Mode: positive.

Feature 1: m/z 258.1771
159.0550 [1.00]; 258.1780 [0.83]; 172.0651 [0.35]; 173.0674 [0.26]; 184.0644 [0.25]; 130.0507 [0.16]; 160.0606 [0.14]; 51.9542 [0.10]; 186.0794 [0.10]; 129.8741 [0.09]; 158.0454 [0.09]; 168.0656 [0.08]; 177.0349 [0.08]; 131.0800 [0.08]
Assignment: Not annotated. Elutes at 5.9 min.

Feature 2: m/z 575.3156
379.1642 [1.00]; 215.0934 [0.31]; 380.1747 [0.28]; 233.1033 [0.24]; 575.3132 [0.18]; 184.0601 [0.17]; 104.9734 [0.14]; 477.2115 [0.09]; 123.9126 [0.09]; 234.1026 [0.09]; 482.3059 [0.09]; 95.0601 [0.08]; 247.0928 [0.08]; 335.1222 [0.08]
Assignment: Small ions: 95.0601 C5H7N2+. Elutes at 7.8 min.

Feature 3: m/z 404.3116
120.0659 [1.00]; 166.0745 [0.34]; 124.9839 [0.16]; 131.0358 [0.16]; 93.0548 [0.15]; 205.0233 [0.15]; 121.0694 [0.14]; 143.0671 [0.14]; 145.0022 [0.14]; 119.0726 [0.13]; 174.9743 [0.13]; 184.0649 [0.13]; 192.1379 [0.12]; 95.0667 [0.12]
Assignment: Small ions: 120.0659 C4H10NO3+, 93.0548 C3H9O3+. Elutes at 8.8 min.

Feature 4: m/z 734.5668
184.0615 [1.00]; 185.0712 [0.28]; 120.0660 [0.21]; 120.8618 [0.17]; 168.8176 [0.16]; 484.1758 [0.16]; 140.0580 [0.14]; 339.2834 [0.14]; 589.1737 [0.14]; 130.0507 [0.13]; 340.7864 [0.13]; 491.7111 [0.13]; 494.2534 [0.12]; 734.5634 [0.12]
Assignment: Best ion formula, uncertain: C40H81NO8P+. Some main peaks are unassigned, so the spectrum may be mixed. Elutes at 13.5 min.

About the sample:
Organism or sample type: Homo sapiens
Acquired on: maXis
Method: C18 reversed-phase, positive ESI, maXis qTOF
Material: sputum
Title: Cross Sectional CF Sputum Samples
